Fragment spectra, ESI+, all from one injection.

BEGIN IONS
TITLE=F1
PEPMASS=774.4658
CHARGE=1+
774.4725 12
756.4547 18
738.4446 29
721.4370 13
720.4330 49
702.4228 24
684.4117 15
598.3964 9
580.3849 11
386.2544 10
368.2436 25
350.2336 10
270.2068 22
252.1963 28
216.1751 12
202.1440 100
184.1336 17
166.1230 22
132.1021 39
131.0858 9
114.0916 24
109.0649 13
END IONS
Mass differences fit H2O to 756.4547, 2 H2O to 738.4446, 3 H2O to 720.4330. By mass alone: 166.1230 C10H16NO+, 132.1021 C6H14NO2+, 131.0858 C10H11+, 114.0916 C6H12NO+, 109.0649 C7H9O+. Formula: undetermined. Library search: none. Elutes at 149 s.

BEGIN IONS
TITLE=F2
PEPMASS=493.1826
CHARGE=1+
475.1717 13 C23H27N2O9+ loss of H2O
473.1698 7
472.1701 7
429.1659 7 C22H25N2O7+ loss of CH2O2 + H2O
350.1432 16
349.1400 100 C17H21N2O6+
332.1135 45 C17H18NO6+
331.1295 27 C17H19N2O5+
314.1029 48 C17H16NO5+
313.1191 14 C17H17N2O4+
282.1131 7 C17H16NO3+
276.1235 33 C15H18NO4+
263.1395 10 C14H19N2O3+
258.1130 18 C15H16NO3+
256.0972 48 C15H14NO3+
229.0975 35 C13H13N2O2+
205.0976 7 C11H13N2O2+
202.0865 12 C12H12NO2+
188.0709 20 C11H10NO2+
156.0812 8 C11H10N+
144.0809 12 C10H10N+
132.0812 7 C9H10N+
END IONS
C23H29N2O10+; most likely C23H28N2O10 as [M+H]+. No structure assigned. Elutes at 137 s.

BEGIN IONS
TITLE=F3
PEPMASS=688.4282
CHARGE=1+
670.4182 51 C36H56N5O7+ loss of H2O
653.4109 18
652.4062 61 C36H54N5O6+ loss of 2 H2O
635.3981 15
634.3963 57 C36H52N5O5+ loss of 3 H2O
617.3905 16
616.3850 49
599.4022 19
598.3987 72 C33H52N5O5+ loss of C3H6O3
580.3890 55 C33H50N5O4+
562.3784 35 C26H52N5O8+
544.3666 36 C33H46N5O2+
526.3576 16 C26H48N5O6+
368.2444 21
270.2069 34 C15H28NO3+
252.1963 26 C15H26NO2+
202.1440 100 C10H20NO3+
166.1231 16 C10H16NO+
145.0652 21 C10H9O+
132.1021 43 C6H14NO2+
114.0915 26 C6H12NO+
109.0650 22 C7H9O+
END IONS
Ion formula probably C36H58N5O8+. Elutes at 140 s.

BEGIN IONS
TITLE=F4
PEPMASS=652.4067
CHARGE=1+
652.4068 100 C35H58NO10+ precursor
634.2806 1
633.8218 1
633.2821 1
615.2728 1
431.1853 2
345.1057 1
229.1192 1
216.0268 1
203.1029 1
185.1285 2
175.1080 2
167.1069 1 C10H15O2+
156.9329 1
156.0769 1
149.0965 1 C10H13O+
131.0857 2 C10H11+
121.1014 1 C9H13+
119.0857 1 C9H11+
108.0809 18 C7H10N+
105.0703 1 C8H9+
104.0708 1 C4H10NO2+
END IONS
Ion formula probably C35H58NO10+. This ion alone may not settle the call. Elutes at 135 s.

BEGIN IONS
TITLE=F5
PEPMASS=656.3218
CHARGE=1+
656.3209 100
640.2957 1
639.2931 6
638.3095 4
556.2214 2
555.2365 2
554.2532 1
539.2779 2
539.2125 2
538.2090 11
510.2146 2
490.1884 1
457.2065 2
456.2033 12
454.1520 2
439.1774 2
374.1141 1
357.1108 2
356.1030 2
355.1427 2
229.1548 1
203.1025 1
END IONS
Mass differences fit NH3 to 639.2931, H2O to 638.3095. Formula: undetermined. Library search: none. Elutes at 150 s.

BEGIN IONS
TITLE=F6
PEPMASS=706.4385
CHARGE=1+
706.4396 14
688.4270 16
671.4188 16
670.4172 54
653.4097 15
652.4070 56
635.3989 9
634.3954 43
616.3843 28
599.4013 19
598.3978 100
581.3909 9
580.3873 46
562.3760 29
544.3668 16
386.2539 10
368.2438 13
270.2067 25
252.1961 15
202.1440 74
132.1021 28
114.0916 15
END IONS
Mass differences fit H2O to 688.4270, 2 H2O to 670.4172, 3 H2O to 652.4070. Ranked ion formulas (unconfirmed): C35H64NO13+ (96% of fragment height). Under C35H64NO13+: peaks explained: 688.4270 C35H62NO12+, 670.4172 C35H60NO11+, 652.4070 C35H58NO10+, 634.3954 C35H56NO9+, 616.3843 C35H54NO8+, 598.3978 C32H56NO9+, 580.3873 C32H54NO8+, 562.3760 C32H52NO7+, 544.3668 C25H54NO11+, 386.2539 C20H36NO6+, 368.2438 C20H34NO5+, 270.2067 C15H28NO3+, 252.1961 C15H26NO2+, 202.1440 C10H20NO3+, 132.1021 C6H14NO2+, 114.0916 C6H12NO+. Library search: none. Elutes at 138 s.

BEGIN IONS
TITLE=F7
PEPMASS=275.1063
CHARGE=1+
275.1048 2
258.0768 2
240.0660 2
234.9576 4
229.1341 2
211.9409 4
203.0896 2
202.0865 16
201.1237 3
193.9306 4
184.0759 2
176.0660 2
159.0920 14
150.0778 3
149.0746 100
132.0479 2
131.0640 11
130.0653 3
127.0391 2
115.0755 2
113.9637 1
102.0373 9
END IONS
Ranked ion formulas (unconfirmed): C11H19N2O4S+ (58% of fragment height). Top candidate: [M+H]+ of C11H18N2O4S. Under C11H19N2O4S+: peaks explained: 159.0920 C10H11N2+, 149.0746 C5H13N2OS+, 131.0640 C5H11N2S+, 102.0373 C4H8NS+. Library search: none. Elutes at 140 s.

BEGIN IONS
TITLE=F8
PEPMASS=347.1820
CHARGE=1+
330.1747 5
329.1712 53 C15H25N2O6+ loss of H2O
312.1646 2
311.1606 19 C15H23N2O5+ loss of 2 H2O
287.1603 2
270.1341 18 C13H20NO5+ loss of C2H7NO2
252.1237 4
202.0713 2
201.1238 3
187.1162 3
186.1128 31 C9H16NO3+
162.0764 25 C6H12NO4+
161.1288 2
159.1213 4
158.1179 100 C8H16NO2+
144.0658 18 C6H10NO3+
132.1022 2
128.1070 2
127.0392 4 C6H7O3+
126.0553 2
116.1072 23 C6H14NO+
109.0649 2
END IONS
C15H27N2O7+; most likely C15H26N2O7 as [M+H]+. No structure assigned. Elutes at 128 s.

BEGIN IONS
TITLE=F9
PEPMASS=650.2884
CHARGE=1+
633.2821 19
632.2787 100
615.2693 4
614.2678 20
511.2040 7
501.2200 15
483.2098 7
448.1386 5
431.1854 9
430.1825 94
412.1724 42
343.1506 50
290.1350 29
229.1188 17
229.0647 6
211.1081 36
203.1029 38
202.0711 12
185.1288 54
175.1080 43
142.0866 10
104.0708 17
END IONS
Mass differences fit H2O to 632.2787, 2 H2O to 614.2678. Ranked ion formulas (unconfirmed): C35H41FN3O8+ (97% of fragment height). Top candidate: [M+H]+ of C35H40FN3O8. Under C35H41FN3O8+: peaks explained: 632.2787 C35H39FN3O7+, 614.2678 C35H37FN3O6+, 483.2098 C30H28FN2O3+, 430.1825 C27H25FNO3+, 203.1029 C8H15N2O4+, 185.1288 C9H17N2O2+, 175.1080 C7H15N2O3+, 142.0866 C7H12NO2+, 104.0708 C4H10NO2+. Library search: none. Elutes at 119 s.

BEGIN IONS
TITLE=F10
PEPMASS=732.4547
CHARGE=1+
732.4532 34 C38H62N5O9+ precursor
714.4441 55 C38H60N5O8+ loss of H2O
696.4330 55 C38H58N5O7+ loss of 2 H2O
678.4223 62 C38H56N5O6+ loss of 3 H2O
660.4117 58
642.4013 37
624.3896 21
598.3959 35
580.3854 41
562.3749 42 C32H52NO7+
544.3646 29 C32H50NO6+
526.3545 16 C32H48NO5+
386.2543 16
368.2438 34
270.2065 27 C15H28NO3+
252.1965 26 C15H26NO2+
202.1440 100 C10H20NO3+
184.1334 15 C10H18NO2+
166.1229 22 C10H16NO+
132.1021 42 C6H14NO2+
114.0915 20 C6H12NO+
109.0650 25 C7H9O+
END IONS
Likely Serratiomycin, CCCCCCCC1CC(=O)NC(CC(C)C)C(=O)NC(CO)C(=O)NC(C(C)O)C(=O)NC(Cc2ccccc2)C(=O)NC(C(C)CC)C(=O)O1 or a close isomer (C38H61N5O9, [M+H]+). Elutes at 144 s.
Candidates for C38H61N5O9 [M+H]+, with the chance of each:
  Serratiomycin, CCCCCCCC1CC(=O)NC(CC(C)C)C(=O)NC(CO)C(=O)NC(C(C)O)C(=O)NC(Cc2ccccc2)C(=O)NC(C(C)CC)C(=O)O1: 0.71
  not listed: 0.29

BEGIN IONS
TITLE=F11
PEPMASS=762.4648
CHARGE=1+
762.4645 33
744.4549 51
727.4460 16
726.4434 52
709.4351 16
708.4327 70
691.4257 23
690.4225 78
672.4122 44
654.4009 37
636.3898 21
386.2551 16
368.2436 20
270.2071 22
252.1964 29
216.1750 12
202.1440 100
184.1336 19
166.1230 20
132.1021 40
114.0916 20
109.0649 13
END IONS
Mass differences fit H2O to 744.4549, 2 H2O to 726.4434, 3 H2O to 708.4327. By mass alone: 166.1230 C10H16NO+, 132.1021 C6H14NO2+, 114.0916 C6H12NO+, 109.0649 C7H9O+. Formula: undetermined. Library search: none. Elutes at 133 s.

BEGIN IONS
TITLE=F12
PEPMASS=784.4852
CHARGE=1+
784.4832 11 C41H70NO13+ precursor
766.4724 17 C41H68NO12+ loss of H2O
748.4649 18 C41H66NO11+ loss of 2 H2O
730.4542 32 C41H64NO10+ loss of 3 H2O
712.4431 16 C41H62NO9+ loss of H8O4
694.4329 18 C41H60NO8+ loss of H10O5
580.3842 9 C32H54NO8+
562.3758 9 C32H52NO7+
436.3069 9 C25H42NO5+
386.2549 11 C20H36NO6+
368.2435 31 C20H34NO5+
270.2065 19 C15H28NO3+
252.1963 32 C15H26NO2+
216.1752 14 C15H22N+
202.1441 100 C10H20NO3+
184.1335 18 C10H18NO2+
166.1230 25 C10H16NO+
132.1022 47 C6H14NO2+
131.0857 10 C10H11+
114.0915 28 C6H12NO+
109.0650 16 C7H9O+
105.0701 9 C8H9+
END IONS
Ion formula probably C41H70NO13+. Elutes at 171 s.

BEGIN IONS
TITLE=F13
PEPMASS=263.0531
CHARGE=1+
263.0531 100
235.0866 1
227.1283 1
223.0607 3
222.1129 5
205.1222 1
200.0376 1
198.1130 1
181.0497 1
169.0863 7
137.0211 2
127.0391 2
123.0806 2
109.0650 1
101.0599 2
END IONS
By mass alone: 127.0391 C6H7O3+, 123.0806 C8H11O+, 109.0650 C7H9O+, 101.0599 C5H9O2+. Formula: undetermined. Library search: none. Elutes at 154 s.

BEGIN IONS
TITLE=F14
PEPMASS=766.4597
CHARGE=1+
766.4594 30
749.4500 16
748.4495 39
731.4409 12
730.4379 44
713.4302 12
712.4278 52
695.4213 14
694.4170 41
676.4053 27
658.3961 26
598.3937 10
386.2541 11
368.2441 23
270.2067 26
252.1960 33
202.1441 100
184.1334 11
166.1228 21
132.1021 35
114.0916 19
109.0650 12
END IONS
Mass differences fit H2O to 748.4495, 2 H2O to 730.4379, 3 H2O to 712.4278. By mass alone: 166.1228 C10H16NO+, 132.1021 C6H14NO2+, 114.0916 C6H12NO+, 109.0650 C7H9O+. Formula: undetermined. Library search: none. Elutes at 114 s.

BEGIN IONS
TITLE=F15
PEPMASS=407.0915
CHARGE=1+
407.0912 68 C18H19N2O7S+ precursor
389.1745 7
365.0807 45 C16H17N2O6S+ loss of C2H2O
361.0857 13 C17H17N2O5S+ loss of CH2O2
347.0700 8 C16H15N2O5S+ loss of C2H4O2
320.0786 10
319.0751 100 C15H15N2O4S+ loss of C3H4O3
302.0486 15 C15H12NO4S+
301.0644 10 C15H13N2O3S+
284.0381 12 C15H10NO3S+
281.0594 25 C12H13N2O4S+
277.1220 12
263.0488 11 C12H11N2O3S+
251.0488 10 C11H11N2O3S+
247.0539 14 C12H11N2O2S+
239.0488 44 C10H11N2O3S+
235.0536 36 C11H11N2O2S+
221.0382 12
205.0435 10 C10H9N2OS+
193.0433 44 C9H9N2OS+
151.0703 10
149.0746 17
END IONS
Ion formula probably C18H19N2O7S+. Elutes at 142 s.

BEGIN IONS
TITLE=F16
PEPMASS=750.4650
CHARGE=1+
733.4581 19
732.4545 74 C38H62N5O9+ loss of H2O
715.4454 18
714.4431 79 C38H60N5O8+ loss of 2 H2O
697.4370 24
696.4333 79 C38H58N5O7+ loss of 3 H2O
679.4259 19
678.4225 66
660.4113 68
642.4014 32
624.3912 27
598.3959 47
580.3845 50 C32H54NO8+
562.3756 40 C32H52NO7+
544.3644 29 C32H50NO6+
386.2541 18
368.2447 21
270.2067 31 C15H28NO3+
252.1959 22 C15H26NO2+
202.1440 100 C10H20NO3+
132.1021 37 C6H14NO2+
109.0650 21 C7H9O+
END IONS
Ion formula probably C38H64N5O10+. This ion alone may not settle the call. Elutes at 144 s.

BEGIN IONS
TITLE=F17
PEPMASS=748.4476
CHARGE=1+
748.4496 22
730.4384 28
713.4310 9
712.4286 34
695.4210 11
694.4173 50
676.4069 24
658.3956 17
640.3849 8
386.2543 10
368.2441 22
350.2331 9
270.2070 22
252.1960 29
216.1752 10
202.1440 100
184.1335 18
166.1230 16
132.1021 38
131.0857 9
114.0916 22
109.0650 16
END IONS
Mass differences fit H2O to 730.4384, 2 H2O to 712.4286, 3 H2O to 694.4173. Ranked ion formulas (unconfirmed): C37H66NO14+ (100% of fragment height). Under C37H66NO14+: fragment formulas: 730.4384 C37H64NO13+, 712.4286 C37H62NO12+, 694.4173 C37H60NO11+, 676.4069 C37H58NO10+, 658.3956 C37H56NO9+, 386.2543 C20H36NO6+, 368.2441 C20H34NO5+, 350.2331 C20H32NO4+, 270.2070 C15H28NO3+, 252.1960 C15H26NO2+, 216.1752 C15H22N+, 202.1440 C10H20NO3+, 184.1335 C10H18NO2+, 166.1230 C10H16NO+, 132.1021 C6H14NO2+, 131.0857 C10H11+, 114.0916 C6H12NO+, 109.0650 C7H9O+. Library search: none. Elutes at 131 s.

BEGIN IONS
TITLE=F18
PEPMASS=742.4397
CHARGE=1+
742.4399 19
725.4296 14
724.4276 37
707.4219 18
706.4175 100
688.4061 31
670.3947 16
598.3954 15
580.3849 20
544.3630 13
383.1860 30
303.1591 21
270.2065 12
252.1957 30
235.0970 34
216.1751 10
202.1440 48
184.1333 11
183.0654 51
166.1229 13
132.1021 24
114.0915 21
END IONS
Mass differences fit H2O to 724.4276, 2 H2O to 706.4175, 3 H2O to 688.4061, C6H10O5 to 580.3849. By mass alone: 166.1229 C10H16NO+, 132.1021 C6H14NO2+, 114.0915 C6H12NO+. Ranked ion formulas (unconfirmed): C38H64NO13+ (96% of fragment height). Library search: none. Elutes at 169 s.

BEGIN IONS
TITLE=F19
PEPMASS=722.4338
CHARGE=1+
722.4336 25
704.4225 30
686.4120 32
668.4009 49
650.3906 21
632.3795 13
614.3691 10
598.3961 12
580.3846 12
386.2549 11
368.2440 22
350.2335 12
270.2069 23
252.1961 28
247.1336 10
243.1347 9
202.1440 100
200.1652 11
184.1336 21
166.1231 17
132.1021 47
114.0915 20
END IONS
Mass differences fit H2O to 704.4225, 2 H2O to 686.4120, 3 H2O to 668.4009. Ranked ion formulas (unconfirmed): C35H64NO14+ (100% of fragment height). Under C35H64NO14+: fragments: 704.4225 C35H62NO13+, 686.4120 C35H60NO12+, 668.4009 C35H58NO11+, 650.3906 C35H56NO10+, 632.3795 C35H54NO9+, 598.3961 C32H56NO9+, 580.3846 C32H54NO8+, 386.2549 C20H36NO6+, 368.2440 C20H34NO5+, 350.2335 C20H32NO4+, 270.2069 C15H28NO3+, 252.1961 C15H26NO2+, 247.1336 C15H19O3+, 202.1440 C10H20NO3+, 200.1652 C11H22NO2+, 184.1336 C10H18NO2+, 166.1231 C10H16NO+, 132.1021 C6H14NO2+, 114.0915 C6H12NO+. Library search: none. Elutes at 120 s.

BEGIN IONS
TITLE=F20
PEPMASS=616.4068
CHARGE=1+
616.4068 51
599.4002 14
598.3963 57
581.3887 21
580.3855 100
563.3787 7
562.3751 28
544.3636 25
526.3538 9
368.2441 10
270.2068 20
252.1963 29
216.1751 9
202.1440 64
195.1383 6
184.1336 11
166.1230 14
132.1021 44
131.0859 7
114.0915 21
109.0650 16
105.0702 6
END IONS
Mass differences fit H2O to 598.3963, 2 H2O to 580.3855, 3 H2O to 562.3751. Ranked ion formulas (unconfirmed): C32H58NO10+ (95% of fragment height). Top candidate: [M+H]+ of C32H57NO10. Under C32H58NO10+: fragment formulas: 598.3963 C32H56NO9+, 580.3855 C32H54NO8+, 562.3751 C32H52NO7+, 544.3636 C32H50NO6+, 526.3538 C32H48NO5+, 368.2441 C20H34NO5+, 270.2068 C15H28NO3+, 252.1963 C15H26NO2+, 216.1751 C15H22N+, 202.1440 C10H20NO3+, 195.1383 C12H19O2+, 184.1336 C10H18NO2+, 166.1230 C10H16NO+, 132.1021 C6H14NO2+, 131.0859 C10H11+, 114.0915 C6H12NO+, 109.0650 C7H9O+, 105.0702 C8H9+. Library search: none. Elutes at 154 s.

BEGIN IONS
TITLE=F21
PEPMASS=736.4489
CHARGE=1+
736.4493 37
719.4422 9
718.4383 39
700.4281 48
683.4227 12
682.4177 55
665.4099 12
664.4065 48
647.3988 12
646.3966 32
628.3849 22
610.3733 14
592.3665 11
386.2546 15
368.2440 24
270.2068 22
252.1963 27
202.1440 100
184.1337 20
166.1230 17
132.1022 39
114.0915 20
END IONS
Mass differences fit H2O to 718.4383, 2 H2O to 700.4281, 3 H2O to 682.4177. Ranked ion formulas (unconfirmed): C36H66NO14+ (100% of fragment height). Top candidate: [M+H]+ of C36H65NO14. Under C36H66NO14+: peaks explained: 718.4383 C36H64NO13+, 700.4281 C36H62NO12+, 682.4177 C36H60NO11+, 664.4065 C36H58NO10+, 646.3966 C36H56NO9+, 592.3665 C29H54NO11+, 386.2546 C20H36NO6+, 368.2440 C20H34NO5+, 270.2068 C15H28NO3+, 252.1963 C15H26NO2+, 202.1440 C10H20NO3+, 184.1337 C10H18NO2+, 166.1230 C10H16NO+, 132.1022 C6H14NO2+, 114.0915 C6H12NO+. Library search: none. Elutes at 116 s.

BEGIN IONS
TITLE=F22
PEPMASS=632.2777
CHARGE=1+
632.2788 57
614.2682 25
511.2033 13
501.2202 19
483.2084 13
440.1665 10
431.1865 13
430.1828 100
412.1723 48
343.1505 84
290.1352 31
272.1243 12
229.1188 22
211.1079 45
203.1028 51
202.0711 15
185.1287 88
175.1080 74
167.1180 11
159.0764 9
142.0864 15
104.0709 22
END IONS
Mass differences fit H2O to 614.2682. By mass alone: 167.1180 C9H15N2O+, 159.0764 C6H11N2O3+, 142.0864 C7H12NO2+, 104.0709 C4H10NO2+. Ranked ion formulas (unconfirmed): C26H42N5O13+ (100% of fragment height). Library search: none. Elutes at 130 s.

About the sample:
Organism: Streptomyces sp.
Acquired on: Q Exactive
Study design: Culture extracts of about 100 Streptomyces strains grown on ISP-2 agar medium were profiled by untargeted LC-MS/MS to expand public MS/MS data on actinomycete natural products. The design is a survey of many strains, with no treatment comparison.
Run details: material: culture extract; time: 14 days; method: C18 reversed phase, positive mode DDA, Q Exactive; extract: methanol; medium: ISP-2 agar
Data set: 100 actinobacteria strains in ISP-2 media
